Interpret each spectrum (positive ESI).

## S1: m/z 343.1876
341.2599(2.6) 341.1706(2.3) 329.1776(2.3) 325.2145(2.3) 320.1859(2.3) 313.0927(2.3) 311.1643(2.4) 256.0798(2.9) 247.0114(2.5) 241.0946(2.5) 231.0935(2.5) 222.1242(2.4) 215.0696(2.6) 196.9534(2.5) 183.0944(4.8) 181.0460(3.6) 173.0920(2.7) 169.1296(2.6) 164.0773(13.3) 163.0757(100.0) [C10H11O2+ (C11H16O2 lost)] 159.1095(2.3) 136.0724(2.4) 106.0367(4.5) 105.0335(27.7) [C7H5O+]
Call: Ion formula probably C21H27O4+. This scan alone may not settle the call. Confidence 0.81. RT = 97 s

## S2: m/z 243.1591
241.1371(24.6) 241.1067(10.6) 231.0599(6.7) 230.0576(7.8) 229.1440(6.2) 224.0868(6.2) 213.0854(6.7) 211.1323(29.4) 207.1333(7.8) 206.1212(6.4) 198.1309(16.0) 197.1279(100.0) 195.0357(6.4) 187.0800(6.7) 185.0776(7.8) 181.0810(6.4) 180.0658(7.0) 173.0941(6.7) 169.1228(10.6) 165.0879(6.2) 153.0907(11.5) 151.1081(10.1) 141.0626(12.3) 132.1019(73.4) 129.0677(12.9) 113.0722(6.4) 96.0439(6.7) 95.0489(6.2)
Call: Ion formula probably C13H23O4+. Another ion of the same compound would help confirm this. Some main peaks are unassigned, so the spectrum may be mixed. RT = 141 s

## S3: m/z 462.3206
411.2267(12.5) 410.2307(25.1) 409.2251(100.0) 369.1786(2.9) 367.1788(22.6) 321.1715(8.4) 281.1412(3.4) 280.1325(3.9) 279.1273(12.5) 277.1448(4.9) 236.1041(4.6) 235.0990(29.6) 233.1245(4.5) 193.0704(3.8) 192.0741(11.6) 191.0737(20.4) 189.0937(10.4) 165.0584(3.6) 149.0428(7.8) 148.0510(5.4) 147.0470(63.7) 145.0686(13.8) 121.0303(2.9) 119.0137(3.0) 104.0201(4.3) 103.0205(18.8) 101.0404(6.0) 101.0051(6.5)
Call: Ion formula probably C27H44NO5+. Some main peaks are unassigned, so the spectrum may be mixed. RT = 166 s

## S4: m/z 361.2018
359.1655(6.1) 331.1529(8.4) [C19H23O5+ (C2H6 lost)] 329.1340(5.0) 317.1393(7.4) [C18H21O5+ (C3H8 lost)] 313.1399(7.6) [C19H21O4+ (C2H8O lost)] 313.1029(6.5) 309.1716(9.3) [C17H25O5+ (C4H4 lost)] 278.0882(5.6) 248.0935(8.7) 246.1619(5.0) 239.1442(5.2) [C17H19O+ (C4H10O4 lost)] 238.0731(6.1) 229.1287(5.8) 223.0465(5.0) 193.0636(5.4) [C14H9O+ (C7H20O4 lost)] 189.0894(9.7) [C12H13O2+ (C9H16O3 lost)] 181.0850(7.8) [C10H13O3+ (C11H16O2 lost)] 180.0045(5.6) 173.1308(5.4) [C13H17+ (C8H12O5 lost)] 168.0749(5.0) 164.0808(15.4) 163.0758(100.0) [C10H11O2+ (C11H18O3 lost)] 161.0597(14.9) [C10H9O2+] 150.1507(7.6) 137.0577(9.7) [C8H9O2+] 122.0380(5.2) 106.0363(5.2) 105.0327(37.2) [C7H5O+]
Call: Ion formula probably C21H29O5+. This scan alone may not settle the call. Confidence 0.74. RT = 172 s

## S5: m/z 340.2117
338.1621(5.5) 338.1071(28.9) 337.1027(5.3) 333.1718(4.6) 329.6863(10.3) 329.2280(5.1) 329.1924(4.8) 328.6727(5.9) 327.0742(4.6) 323.1846(6.5) [C18H27O5+ (NH3 lost)] 321.1240(4.8) 287.2739(5.3) 287.1863(4.6) 287.1394(4.8) 258.1008(5.3) 250.1113(5.1) 220.1462(4.6) 215.0812(4.6) 210.1155(5.3) 204.1241(4.8) [C9H18NO4+ (C9H12O lost)] 193.1161(4.4) 191.0413(4.6) 185.1145(6.7) [C10H17O3+ (C8H13NO2 lost)] 167.0738(5.5) 163.0761(100.0) [C10H11O2+ (C8H19NO3 lost)] 127.0366(4.6) [C6H7O3+] 105.0340(29.7) [C7H5O+] 95.0878(5.3)
Call: Ion formula probably C18H30NO5+. Confidence 0.60. RT = 180 s

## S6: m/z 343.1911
341.2620(6.9) 325.2075(5.0) 311.2203(7.5) 309.2068(4.4) 293.2077(9.8) 271.1652(4.0) [C18H23O2+ (C3H4O2 lost)] 265.2143(5.2) 253.1229(5.0) [C17H17O2+ (C4H10O2 lost)] 252.0233(4.6) 242.9501(4.0) 227.0520(4.4) 223.0969(4.4) [C12H15O4+ (C9H12 lost)] 223.0702(4.8) 217.1679(4.0) 211.1343(9.4) 210.1499(4.4) 207.1002(5.2) [C12H15O3+ (C9H12O lost)] 200.0175(4.2) 194.0842(5.0) 189.1197(4.8) 189.0923(5.6) 179.1094(4.8) 165.0858(4.8) 164.0780(21.5) 163.0762(100.0) [C10H11O2+ (C11H16O2 lost)] 149.0685(5.2) 141.0901(4.2) [C8H13O2+] 105.0331(41.6) [C7H5O+]
Call: Ion formula probably C21H27O4+. Confidence 0.60. RT = 264 s

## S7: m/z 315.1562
315.1601(4.0) [C19H23O4+ (precursor)] 299.1833(4.9) 291.1790(4.3) 277.1792(4.0) 267.1053(4.7) 248.2437(4.2) 237.2265(4.0) 236.1131(4.3) 235.0786(4.3) 228.1078(4.2) 193.1215(4.0) 188.0849(4.0) 163.1142(4.2) 157.0838(4.7) [C8H13O3+ (C11H10O lost)] 151.0681(5.0) 150.0643(12.8) 149.0598(100.0) [C9H9O2+ (C10H14O2 lost)] 148.8428(3.8) 144.0813(4.9) 137.1365(3.8) 135.0815(4.5) [C9H11O+ (C10H12O3 lost)] 133.0992(4.0) 121.0648(4.0) 121.0494(5.0) [C4H9O4+ (C15H14 lost)] 111.0790(3.8) 106.0387(6.8) 105.0340(24.0) [C7H5O+] 97.0618(4.3)
Call: Likely Platyphyllonol, O=C(CCc1ccc(O)cc1)CC(O)CCc1ccc(O)cc1 or a close isomer (C19H22O4, [M+H]+). This scan alone may not settle the call. Confidence 0.71. RT = 264 s.
Chance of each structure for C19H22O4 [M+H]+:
- Platyphyllonol, O=C(CCc1ccc(O)cc1)CC(O)CCc1ccc(O)cc1 (0.30)
- not listed (0.70)

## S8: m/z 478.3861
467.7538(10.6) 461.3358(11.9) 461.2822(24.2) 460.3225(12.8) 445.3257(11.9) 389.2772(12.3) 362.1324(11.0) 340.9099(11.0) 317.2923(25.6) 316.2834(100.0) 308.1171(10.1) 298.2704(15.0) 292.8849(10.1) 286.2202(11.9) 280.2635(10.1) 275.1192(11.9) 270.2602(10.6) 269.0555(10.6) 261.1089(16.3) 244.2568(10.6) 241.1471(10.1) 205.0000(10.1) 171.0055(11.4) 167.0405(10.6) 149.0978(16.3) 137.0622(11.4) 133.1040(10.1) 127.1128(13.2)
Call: Ion formula probably C29H52NO4+. This scan alone may not settle the call. RT = 277 s

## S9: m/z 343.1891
325.2395(6.1) 313.1734(5.2) [C13H30O6P+ (CH2O lost)] 309.2137(5.7) 289.1810(5.0) 265.0138(5.4) 249.1501(5.7) 249.1093(5.7) 249.0779(5.2) 234.1317(5.4) 227.1271(5.4) [C12H19O4+ (C2H13O3P lost)] 217.8953(5.4) 209.0534(5.4) 203.9537(5.2) 195.1105(5.4) 172.1434(5.0) 165.0850(5.4) 164.0766(14.1) 163.0760(100.0) [C10H11O2+ (C4H21O5P lost)] 163.0432(5.0) 158.1104(5.7) 158.0079(6.1) 145.0975(5.9) 139.0735(5.4) [C8H11O2+] 107.0862(6.4) [C8H11+] 105.0341(48.1) [C7H5O+] 97.0677(5.0) 92.0550(5.0) 91.0544(5.0) [C7H7+]
Call: Ion formula probably C14H32O7P+. The call may need more than this one scan. Confidence 0.53. RT = 326 s.
Chance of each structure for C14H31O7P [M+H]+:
- bis(2-butoxyethyl) 2-hydroxyethyl phosphate, CCCCOCCOP(=O)(OCCO)OCCOCCCC (0.10)
- not listed (0.90)

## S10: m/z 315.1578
313.2038(3.6) 295.2405(5.1) 281.1706(4.6) 274.0812(5.1) 273.8969(6.4) 263.2398(8.7) 261.1440(5.6) 253.0092(5.6) 252.1686(5.9) 249.2226(6.1) 245.2396(5.1) 195.1050(5.4) 179.0988(4.8) 163.1396(6.6) 161.1319(5.1) [C12H17+ (C5H7NaO4 lost)] 155.1098(4.8) 153.1623(6.1) [C11H21+ (C6H3NaO4 lost)] 151.0682(6.6) 150.0619(15.3) 149.0593(100.0) [C9H9O2+ (C8H15NaO2 lost)] 149.0224(6.6) [C8H5O3+ (C9H19NaO lost)] 146.1026(5.9) 127.0747(6.6) [C7H11O2+ (C10H13NaO2 lost)] 123.1122(5.6) 109.1015(9.7) [C8H13+] 106.0701(5.1) 106.0342(8.9) 105.0338(31.4) [C7H5O+]
Call: Ion formula probably C17H24NaO4+. Confidence 0.54. RT = 374 s.
Chance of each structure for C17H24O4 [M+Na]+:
- 2-octanoyloxyethyl benzoate, CCCCCCCC(=O)OCCOC(=O)c1ccccc1 (0.18)
- 2-(2-ethylhexanoyloxy)ethyl benzoate, CCCCC(CC)C(=O)OCCOC(=O)c1ccccc1 (0.05)
- not listed (0.77)

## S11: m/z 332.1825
330.1954(4.6) 313.1980(4.4) 312.0525(5.1) 291.1859(5.8) 289.2116(5.1) 279.2366(4.4) 253.1610(4.4) 239.1167(4.4) 218.0743(5.8) 205.1223(4.9) [C13H17O2+ (C6H9NO2 lost)] 197.1068(4.6) 197.0203(5.1) 194.0954(4.4) 151.0657(14.1) 150.0637(19.9) 149.0598(100.0) [C9H9O2+ (C10H17NO2 lost)] 148.0677(5.3) 144.1100(4.6) 137.0109(5.6) 135.1093(4.6) 134.0990(4.9) 106.0378(6.0) 105.0338(51.2) [C7H5O+] 91.0562(5.6)
Call: Ion formula probably C19H26NO4+. This scan alone may not settle the call. Confidence 0.70. RT = 374 s

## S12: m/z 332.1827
289.1776(6.7) [C18H25O3+ (HNCO lost)] 279.2000(4.0) 269.8811(5.1) 267.0503(5.4) 249.8378(6.2) 231.0964(5.6) 219.0650(5.4) [C12H11O4+ (C7H15N lost)] 215.1833(5.4) 211.1687(6.2) [C13H23O2+ (C6H3NO2 lost)] 197.0092(5.6) 151.0975(9.4) 150.0631(17.2) 149.0598(100.0) [C9H9O2+ (C10H17NO2 lost)] 115.0534(5.4) [C9H7+] 107.0676(6.5) 106.0363(13.7) 105.0337(24.7) [C7H5O+]
Call: Ion formula probably C19H26NO4+. This scan alone may not settle the call. Confidence 0.70. RT = 421 s

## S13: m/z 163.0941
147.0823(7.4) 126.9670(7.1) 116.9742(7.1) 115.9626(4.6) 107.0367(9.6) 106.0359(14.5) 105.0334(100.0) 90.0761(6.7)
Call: Ion formula probably C6H12N4Na+. Another ion of the same compound would help confirm this. Some main peaks are unassigned, so the spectrum may be mixed. RT = 567 s

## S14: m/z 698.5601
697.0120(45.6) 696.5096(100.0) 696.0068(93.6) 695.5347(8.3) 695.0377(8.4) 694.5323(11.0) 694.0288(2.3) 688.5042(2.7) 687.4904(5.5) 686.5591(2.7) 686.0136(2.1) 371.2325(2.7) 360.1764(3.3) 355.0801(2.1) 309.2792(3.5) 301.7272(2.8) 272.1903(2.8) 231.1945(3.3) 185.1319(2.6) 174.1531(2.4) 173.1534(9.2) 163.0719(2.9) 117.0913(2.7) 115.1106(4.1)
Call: Ion formula probably C40H76NO8+. This scan alone may not settle the call. Some main peaks are unassigned, so the spectrum may be mixed. RT = 577 s

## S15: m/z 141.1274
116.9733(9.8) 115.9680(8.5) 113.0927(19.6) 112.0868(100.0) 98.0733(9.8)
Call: Ion formula probably C9H17O+. Confidence 0.62. RT = 578 s.
Chance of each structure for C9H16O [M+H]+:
- 3-nonen-2-one, CCCCCC=CC(C)=O (0.10)
- not listed (0.90)

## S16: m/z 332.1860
267.1533(3.1) 266.9791(3.8) 186.8902(4.2) 178.9634(3.8) 177.0494(5.1) 150.0644(12.9) 149.0602(100.0) [C9H9O2+ (C10H17NO2 lost)] 141.1211(4.0) 129.9877(3.4) 107.9665(4.2) 106.9773(4.4) 106.0385(4.0) 105.9720(4.2) 105.0331(32.7) [C7H5O+]
Call: Ion formula probably C19H26NO4+. This scan alone may not settle the call. Confidence 0.71. RT = 586 s

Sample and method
Organism: Homo sapiens
Mass spectrometer: maXis
Material: skin swab
Study: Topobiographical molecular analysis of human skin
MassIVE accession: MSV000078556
